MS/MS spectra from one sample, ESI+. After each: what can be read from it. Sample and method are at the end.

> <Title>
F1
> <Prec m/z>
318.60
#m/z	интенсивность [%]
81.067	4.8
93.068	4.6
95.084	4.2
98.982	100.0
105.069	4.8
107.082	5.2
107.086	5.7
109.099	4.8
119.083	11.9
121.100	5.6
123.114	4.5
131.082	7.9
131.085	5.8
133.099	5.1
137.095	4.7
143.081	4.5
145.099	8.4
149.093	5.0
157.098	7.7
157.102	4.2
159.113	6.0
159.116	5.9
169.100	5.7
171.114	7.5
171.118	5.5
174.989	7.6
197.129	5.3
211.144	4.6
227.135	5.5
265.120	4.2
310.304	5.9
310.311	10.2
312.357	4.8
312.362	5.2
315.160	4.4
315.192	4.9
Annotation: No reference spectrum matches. No confident formula. Fragments with one fitting formula: 107.086 C8H11+, 107.082 C3H11N2O2+. Retention time: 1531 s.

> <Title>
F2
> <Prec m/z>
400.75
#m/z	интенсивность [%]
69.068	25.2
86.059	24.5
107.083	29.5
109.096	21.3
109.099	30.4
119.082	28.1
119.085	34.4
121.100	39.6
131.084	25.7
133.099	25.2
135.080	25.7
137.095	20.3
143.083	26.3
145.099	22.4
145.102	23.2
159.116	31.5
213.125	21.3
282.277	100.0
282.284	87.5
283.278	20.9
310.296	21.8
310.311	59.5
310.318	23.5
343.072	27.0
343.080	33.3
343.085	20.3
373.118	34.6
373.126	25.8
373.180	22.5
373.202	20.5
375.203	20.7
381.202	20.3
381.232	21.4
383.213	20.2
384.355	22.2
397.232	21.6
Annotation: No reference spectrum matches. No confident formula. Fragments with one fitting formula: 135.080 C9H11O+, 119.082 C4H11N2O2+. Retention time: 1531 s.

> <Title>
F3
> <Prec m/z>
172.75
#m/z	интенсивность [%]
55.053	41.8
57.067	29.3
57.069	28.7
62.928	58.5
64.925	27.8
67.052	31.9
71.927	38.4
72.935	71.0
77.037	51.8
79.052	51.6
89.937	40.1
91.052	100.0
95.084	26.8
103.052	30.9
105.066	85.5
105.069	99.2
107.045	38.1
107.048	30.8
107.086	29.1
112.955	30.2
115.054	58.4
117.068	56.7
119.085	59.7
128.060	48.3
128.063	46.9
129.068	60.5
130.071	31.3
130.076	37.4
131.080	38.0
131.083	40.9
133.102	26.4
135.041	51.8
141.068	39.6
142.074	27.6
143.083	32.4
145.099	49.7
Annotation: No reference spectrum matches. No confident formula. Retention time: 1531 s.

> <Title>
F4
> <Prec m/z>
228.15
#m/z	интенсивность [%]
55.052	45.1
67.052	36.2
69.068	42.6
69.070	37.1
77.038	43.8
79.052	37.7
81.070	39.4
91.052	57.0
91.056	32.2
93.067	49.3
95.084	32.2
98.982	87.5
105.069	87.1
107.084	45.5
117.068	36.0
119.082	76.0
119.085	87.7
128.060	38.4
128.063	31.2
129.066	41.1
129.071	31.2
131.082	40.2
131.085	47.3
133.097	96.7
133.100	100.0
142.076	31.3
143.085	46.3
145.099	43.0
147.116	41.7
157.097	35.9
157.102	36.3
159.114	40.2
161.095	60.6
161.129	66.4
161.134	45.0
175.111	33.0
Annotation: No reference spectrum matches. No confident formula. Fragments with one fitting formula: 81.070 C6H9+, 69.070 C5H9+. Retention time: 1531 s.

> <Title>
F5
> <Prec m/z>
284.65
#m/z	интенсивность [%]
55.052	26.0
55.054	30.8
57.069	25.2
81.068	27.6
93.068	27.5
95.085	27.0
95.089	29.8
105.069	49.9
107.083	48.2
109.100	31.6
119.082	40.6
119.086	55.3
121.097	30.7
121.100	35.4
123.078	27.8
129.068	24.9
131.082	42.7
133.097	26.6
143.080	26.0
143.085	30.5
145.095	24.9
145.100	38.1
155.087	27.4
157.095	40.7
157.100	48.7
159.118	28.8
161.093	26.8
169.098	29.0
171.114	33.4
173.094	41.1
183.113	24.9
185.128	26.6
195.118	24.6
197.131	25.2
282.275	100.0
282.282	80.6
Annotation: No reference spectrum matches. No confident formula. Fragments with one fitting formula: 55.054 C4H7+. Retention time: 1531 s.

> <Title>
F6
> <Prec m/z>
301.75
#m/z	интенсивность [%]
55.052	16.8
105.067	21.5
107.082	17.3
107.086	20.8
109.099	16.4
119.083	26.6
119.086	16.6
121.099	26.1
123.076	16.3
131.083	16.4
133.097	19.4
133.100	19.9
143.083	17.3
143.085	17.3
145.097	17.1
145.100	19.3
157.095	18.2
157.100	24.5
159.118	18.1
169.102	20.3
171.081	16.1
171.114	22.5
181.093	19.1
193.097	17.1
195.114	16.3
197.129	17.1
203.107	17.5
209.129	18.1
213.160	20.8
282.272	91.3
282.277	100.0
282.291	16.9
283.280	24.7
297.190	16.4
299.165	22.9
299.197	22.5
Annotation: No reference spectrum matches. No confident formula. Retention time: 1531 s.

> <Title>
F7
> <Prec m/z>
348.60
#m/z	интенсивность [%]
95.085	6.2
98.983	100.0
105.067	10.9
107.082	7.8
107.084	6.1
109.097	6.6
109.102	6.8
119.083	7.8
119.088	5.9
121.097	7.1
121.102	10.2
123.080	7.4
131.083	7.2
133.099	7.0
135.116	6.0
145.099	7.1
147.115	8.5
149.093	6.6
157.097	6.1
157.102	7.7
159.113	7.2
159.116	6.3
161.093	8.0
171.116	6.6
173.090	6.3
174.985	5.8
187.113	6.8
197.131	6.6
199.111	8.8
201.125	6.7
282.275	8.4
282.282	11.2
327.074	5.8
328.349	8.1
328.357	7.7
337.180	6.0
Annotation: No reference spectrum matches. No confident formula. Fragments with one fitting formula: 121.097 C4H13N2O2+, 109.102 C8H13+, 107.082 C3H11N2O2+. Retention time: 1532 s.

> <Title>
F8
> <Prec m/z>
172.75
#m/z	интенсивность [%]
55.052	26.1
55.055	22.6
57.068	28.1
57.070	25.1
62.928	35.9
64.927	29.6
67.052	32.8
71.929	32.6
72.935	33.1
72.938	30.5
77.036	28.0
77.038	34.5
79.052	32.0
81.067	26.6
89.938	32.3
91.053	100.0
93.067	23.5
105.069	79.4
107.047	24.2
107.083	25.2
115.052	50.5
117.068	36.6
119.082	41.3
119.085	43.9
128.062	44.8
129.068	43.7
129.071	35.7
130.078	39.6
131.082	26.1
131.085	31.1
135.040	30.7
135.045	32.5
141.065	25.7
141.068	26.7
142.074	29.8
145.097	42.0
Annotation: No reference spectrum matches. No confident formula. Retention time: 1532 s.

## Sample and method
Organism listed for the study: Water
Study design: Inter-laboratory trial for non-target analysis of passive sampler extracts from a drinking water treatment plant. Extracts from source river water and treated drinking water (2 or 4 day exposure), a procedural blank and internal standards were analysed by many laboratories with a pre-defined and an in-house LC-HRMS method.
Method: in-house method, reversed-phase LC-HRMS
Material: drinking water passive sampler extract
Keywords: Network
MassIVE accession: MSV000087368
